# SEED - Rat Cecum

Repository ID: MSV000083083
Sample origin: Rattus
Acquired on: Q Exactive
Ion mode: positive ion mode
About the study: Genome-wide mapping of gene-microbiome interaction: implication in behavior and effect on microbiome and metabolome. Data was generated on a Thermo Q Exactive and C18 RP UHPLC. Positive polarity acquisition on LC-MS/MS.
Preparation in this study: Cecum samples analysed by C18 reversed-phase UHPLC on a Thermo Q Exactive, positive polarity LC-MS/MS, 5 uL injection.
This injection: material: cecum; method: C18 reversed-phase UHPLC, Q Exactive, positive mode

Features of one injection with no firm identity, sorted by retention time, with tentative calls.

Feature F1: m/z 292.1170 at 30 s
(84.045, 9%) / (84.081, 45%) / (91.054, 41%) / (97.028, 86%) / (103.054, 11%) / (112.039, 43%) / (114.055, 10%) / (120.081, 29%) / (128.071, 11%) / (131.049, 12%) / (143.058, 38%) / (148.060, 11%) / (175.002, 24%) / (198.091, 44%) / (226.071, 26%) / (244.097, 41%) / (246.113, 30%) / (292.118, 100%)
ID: Best ion formula, uncertain: C15H18NO5+.
Peak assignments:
292.118: C15H18NO5+ precursor
246.113: C14H16NO3+ loss of CH2O2
244.097: C14H14NO3+ loss of CH4O2
226.071: C10H12NO5+ loss of C5H6
198.091: C13H12NO+ loss of C2H6O4
148.060: C5H10NO4+
131.049: C9H7O+
128.071: C6H10NO2+
120.081: C8H10N+
114.055: C5H8NO2+
112.039: C5H6NO2+
103.054: C8H7+
97.028: C5H5O2+
91.054: C7H7+
84.081: C5H10N+
84.045: C4H6NO+

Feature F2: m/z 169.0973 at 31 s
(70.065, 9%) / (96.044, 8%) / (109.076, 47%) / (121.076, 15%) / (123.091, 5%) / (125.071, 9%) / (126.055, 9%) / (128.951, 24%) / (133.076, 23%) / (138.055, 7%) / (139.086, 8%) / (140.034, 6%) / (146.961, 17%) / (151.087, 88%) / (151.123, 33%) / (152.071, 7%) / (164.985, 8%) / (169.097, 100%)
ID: C8H13N2O2+; most likely C8H12N2O2 as [M+H]+. No structure assigned.
Peak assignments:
169.097: C8H13N2O2+ precursor
152.071: C8H10NO2+ loss of NH3
151.087: C8H11N2O+ loss of H2O
139.086: C7H11N2O+ loss of CH2O
138.055: C7H8NO2+ loss of CH5N
133.076: C8H9N2+ loss of 2 H2O
126.055: C6H8NO2+ loss of C2H5N
125.071: C6H9N2O+ loss of C2H4O
123.091: C7H11N2+ loss of CH2O2
121.076: C7H9N2+ loss of CH4O2
109.076: C6H9N2+ loss of C2H4O2
96.044: C5H6NO+ loss of C3H7NO
70.065: C4H8N+ loss of C4H5NO2

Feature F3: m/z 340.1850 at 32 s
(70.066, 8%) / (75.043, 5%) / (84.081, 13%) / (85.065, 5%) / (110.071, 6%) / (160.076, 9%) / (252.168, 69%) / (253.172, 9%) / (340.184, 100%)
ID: Best ion formula, uncertain: C14H27N3NaO5+. Another ion of the same compound would help confirm this.
Peak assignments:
340.184: C14H27N3NaO5+ precursor
252.168: C11H23N3NaO2+ loss of C3H4O3
160.076: C10H10NO+
110.071: C5H8N3+
85.065: C5H9O+
84.081: C5H10N+
70.066: C4H8N+

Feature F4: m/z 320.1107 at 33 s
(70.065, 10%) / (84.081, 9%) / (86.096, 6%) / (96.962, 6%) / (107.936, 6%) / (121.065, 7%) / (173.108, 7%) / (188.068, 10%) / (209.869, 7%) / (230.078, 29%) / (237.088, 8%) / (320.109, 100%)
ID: Best ion formula, uncertain: C14H19NNaO6+.
Peak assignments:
320.109: C14H19NNaO6+ precursor
230.078: C11H13NNaO3+ loss of C3H6O3
188.068: C9H11NNaO2+
121.065: C8H9O+
86.096: C5H12N+
84.081: C5H10N+
70.065: C4H8N+

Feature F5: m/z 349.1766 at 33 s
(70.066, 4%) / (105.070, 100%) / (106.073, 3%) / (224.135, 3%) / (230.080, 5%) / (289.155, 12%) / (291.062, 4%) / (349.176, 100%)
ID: Best ion formula, uncertain: C18H25N2O5+.
Peak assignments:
349.176: C18H25N2O5+ precursor
289.155: C16H21N2O3+ loss of C2H4O2
105.070: C8H9+

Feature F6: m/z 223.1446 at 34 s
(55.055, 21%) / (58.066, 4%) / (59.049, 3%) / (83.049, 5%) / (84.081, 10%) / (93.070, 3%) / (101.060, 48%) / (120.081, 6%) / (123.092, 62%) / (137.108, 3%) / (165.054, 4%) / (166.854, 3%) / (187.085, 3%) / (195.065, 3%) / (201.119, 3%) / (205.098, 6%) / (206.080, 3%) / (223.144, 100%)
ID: Best ion formula, uncertain: C12H19N2O2+.
Peak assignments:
223.144: C12H19N2O2+ precursor
137.108: C8H13N2+ loss of C4H6O2
123.092: C7H11N2+
120.081: C8H10N+
101.060: C5H9O2+
93.070: C7H9+
84.081: C5H10N+
83.049: C5H7O+
59.049: C3H7O+
58.066: C3H8N+
55.055: C4H7+

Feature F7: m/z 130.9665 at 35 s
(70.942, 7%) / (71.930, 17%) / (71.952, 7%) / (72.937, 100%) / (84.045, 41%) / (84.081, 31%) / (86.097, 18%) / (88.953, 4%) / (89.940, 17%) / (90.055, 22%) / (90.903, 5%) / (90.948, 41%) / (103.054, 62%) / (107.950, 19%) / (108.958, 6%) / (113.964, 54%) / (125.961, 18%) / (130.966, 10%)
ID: Reads as inorganic or metal-containing ion.

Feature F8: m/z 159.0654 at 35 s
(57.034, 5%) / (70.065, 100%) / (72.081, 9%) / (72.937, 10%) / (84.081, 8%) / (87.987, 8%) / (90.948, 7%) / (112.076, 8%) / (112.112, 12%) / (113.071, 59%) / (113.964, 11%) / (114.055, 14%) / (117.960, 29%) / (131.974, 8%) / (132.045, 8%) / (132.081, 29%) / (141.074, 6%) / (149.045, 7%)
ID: Fragments with one fitting formula: 114.055 C5H8NO2+, 113.071 C5H9N2O+.

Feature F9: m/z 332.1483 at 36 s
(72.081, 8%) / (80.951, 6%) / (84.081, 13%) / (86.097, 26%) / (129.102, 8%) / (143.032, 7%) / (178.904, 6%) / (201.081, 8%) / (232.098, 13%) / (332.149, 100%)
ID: Best ion formula, uncertain: C18H22NO5+. This scan alone may not settle the call.
Candidates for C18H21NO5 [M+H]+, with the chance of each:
Undulatine, COc1c2c(cc3c1OCO3)C13CCN(C2)C1CC(OC)C1OC13 0.24
something else 0.76
Peak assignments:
332.149: C18H22NO5+ precursor
232.098: C13H14NO3+
86.097: C5H12N+
84.081: C5H10N+
72.081: C4H10N+

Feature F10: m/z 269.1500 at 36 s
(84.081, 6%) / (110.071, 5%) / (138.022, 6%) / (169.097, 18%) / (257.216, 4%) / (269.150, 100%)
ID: Best ion formula, uncertain: C13H21N2O4+. Another ion of the same compound would help confirm this.
Peak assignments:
269.150: C13H21N2O4+ precursor
169.097: C8H13N2O2+
84.081: C5H10N+

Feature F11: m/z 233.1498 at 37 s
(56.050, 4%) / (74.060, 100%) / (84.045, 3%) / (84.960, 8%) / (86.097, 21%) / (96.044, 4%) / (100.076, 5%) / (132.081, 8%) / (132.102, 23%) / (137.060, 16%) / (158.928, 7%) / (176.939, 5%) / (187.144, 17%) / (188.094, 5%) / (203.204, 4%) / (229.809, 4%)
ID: C10H21N2O4+; most likely C10H20N2O4 as [M+H]+. No structure assigned.
Candidates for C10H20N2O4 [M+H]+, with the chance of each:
Threonylleucine, CC(C)CC(NC(=O)C(N)C(C)O)C(=O)O 0.30
Thr-Ile, CCC(C)C(NC(=O)C(N)C(C)O)C(=O)O 0.10
something else 0.60
Peak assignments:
187.144: C9H19N2O2+ loss of CH2O2
137.060: C8H9O2+ loss of C2H12N2O2
132.102: C6H14NO2+
132.081: C9H10N+
100.076: C5H10NO+
96.044: C5H6NO+
86.097: C5H12N+
74.060: C3H8NO+
56.050: C3H6N+

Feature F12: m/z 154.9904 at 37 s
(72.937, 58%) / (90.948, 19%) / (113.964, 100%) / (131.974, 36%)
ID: Reads as inorganic or metal-containing ion.

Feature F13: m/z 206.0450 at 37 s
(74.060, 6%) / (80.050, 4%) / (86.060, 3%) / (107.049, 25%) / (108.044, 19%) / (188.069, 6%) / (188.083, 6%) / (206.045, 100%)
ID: C10H8NO4+; most likely C10H7NO4 as [M+H]+. No structure assigned. This scan alone may not settle the call.
Candidates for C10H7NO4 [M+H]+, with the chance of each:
xanthurenic acid, O=C(O)c1cc(O)c2cccc(O)c2n1 0.06
O=C(O)c1cc(=O)[nH]c2c(O)cccc12 0.04
6-hydroxykynurenic acid, O=C(O)c1cc(=O)c2cc(O)ccc2[nH]1 0.03
something else 0.87
Peak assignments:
206.045: C10H8NO4+ precursor
108.044: C6H6NO+ loss of C4H2O3
107.049: C7H7O+ loss of C3HNO3

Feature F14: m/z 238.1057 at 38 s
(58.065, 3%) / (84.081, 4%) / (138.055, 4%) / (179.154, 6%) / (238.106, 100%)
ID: Best ion formula, uncertain: C10H17NNaO4+. Another ion of the same compound would help confirm this.
Peak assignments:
238.106: C10H17NNaO4+ precursor
138.055: C7H8NO2+
84.081: C5H10N+
58.065: C3H8N+

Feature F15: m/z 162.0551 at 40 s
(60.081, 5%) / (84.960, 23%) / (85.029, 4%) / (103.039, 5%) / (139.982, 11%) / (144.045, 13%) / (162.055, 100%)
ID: Composition C9H8NO2+; not identified further.

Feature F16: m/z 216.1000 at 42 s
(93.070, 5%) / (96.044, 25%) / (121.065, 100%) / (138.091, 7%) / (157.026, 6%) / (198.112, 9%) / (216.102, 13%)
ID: Best ion formula, uncertain: C11H15NNaO2+. Another ion of the same compound would help confirm this.
Peak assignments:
216.102: C11H15NNaO2+ precursor
157.026: C8H6NaO2+ loss of C3H9N
138.091: C8H12NO+ loss of C3H3NaO
121.065: C8H9O+ loss of C3H6NNaO
96.044: C5H6NO+
93.070: C7H9+

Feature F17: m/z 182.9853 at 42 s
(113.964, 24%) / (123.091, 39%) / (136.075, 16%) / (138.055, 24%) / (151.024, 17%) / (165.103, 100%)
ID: Reads as inorganic or metal-containing ion. This scan alone may not settle the call.

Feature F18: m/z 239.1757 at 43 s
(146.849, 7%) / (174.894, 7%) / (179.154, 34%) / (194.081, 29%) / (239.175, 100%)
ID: Best ion formula, uncertain: C13H23N2O2+.

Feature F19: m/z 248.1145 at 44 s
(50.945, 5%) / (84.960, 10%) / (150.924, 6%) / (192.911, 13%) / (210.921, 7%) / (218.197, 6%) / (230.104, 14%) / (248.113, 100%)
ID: Best ion formula, uncertain: C11H14N5O2+. This scan alone may not settle the call.

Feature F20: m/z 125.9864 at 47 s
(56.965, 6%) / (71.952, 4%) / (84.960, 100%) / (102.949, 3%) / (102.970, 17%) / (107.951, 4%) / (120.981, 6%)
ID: Probably not a sample metabolite as such: calcium adduct ion, CaC3H4NO2+.

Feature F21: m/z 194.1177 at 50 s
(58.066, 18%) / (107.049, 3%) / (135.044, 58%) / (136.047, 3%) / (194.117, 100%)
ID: [M]+ of C11H16NO2; best candidate, uncertain: (4-carboxyphenyl)methyl-trimethylazanium, C[N+](C)(C)Cc1ccc(C(=O)O)cc1.
Candidates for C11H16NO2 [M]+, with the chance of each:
(4-carboxyphenyl)methyl-trimethylazanium, C[N+](C)(C)Cc1ccc(C(=O)O)cc1 0.58
(3-carboxyphenyl)methyl-trimethylazanium, C[N+](C)(C)Cc1cccc(C(=O)O)c1 0.06
something else 0.36
Peak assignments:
194.117: C11H16NO2+ precursor
135.044: C8H7O2+ loss of C3H9N
107.049: C7H7O+ loss of C4H9NO
58.066: C3H8N+

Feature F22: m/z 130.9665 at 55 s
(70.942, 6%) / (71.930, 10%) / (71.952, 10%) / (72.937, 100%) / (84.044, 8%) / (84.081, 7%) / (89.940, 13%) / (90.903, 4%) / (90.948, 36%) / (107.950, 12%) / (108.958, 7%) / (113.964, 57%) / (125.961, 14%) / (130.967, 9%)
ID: Reads as inorganic or metal-containing ion.

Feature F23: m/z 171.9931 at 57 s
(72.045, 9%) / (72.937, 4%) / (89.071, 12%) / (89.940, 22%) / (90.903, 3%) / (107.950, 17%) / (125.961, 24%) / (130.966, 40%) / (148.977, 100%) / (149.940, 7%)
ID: Reads as inorganic or metal-containing ion.

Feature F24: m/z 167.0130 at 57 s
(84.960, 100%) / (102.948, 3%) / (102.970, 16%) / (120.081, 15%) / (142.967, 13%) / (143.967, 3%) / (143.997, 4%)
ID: Probably not a sample metabolite as such: calcium adduct ion, CaC5H7N2O2+.

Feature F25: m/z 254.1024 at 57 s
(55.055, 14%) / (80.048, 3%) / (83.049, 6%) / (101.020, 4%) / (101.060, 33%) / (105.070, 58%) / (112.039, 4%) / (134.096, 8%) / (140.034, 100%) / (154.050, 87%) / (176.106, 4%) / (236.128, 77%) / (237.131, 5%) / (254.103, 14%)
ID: C12H16NO5+; most likely C12H15NO5 as [M+H]+. No structure assigned.
Peak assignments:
254.103: C12H16NO5+ precursor
176.106: C11H14NO+ loss of CH2O4
154.050: C7H8NO3+
140.034: C6H6NO3+
134.096: C9H12N+
105.070: C8H9+
101.060: C5H9O2+
83.049: C5H7O+
55.055: C4H7+
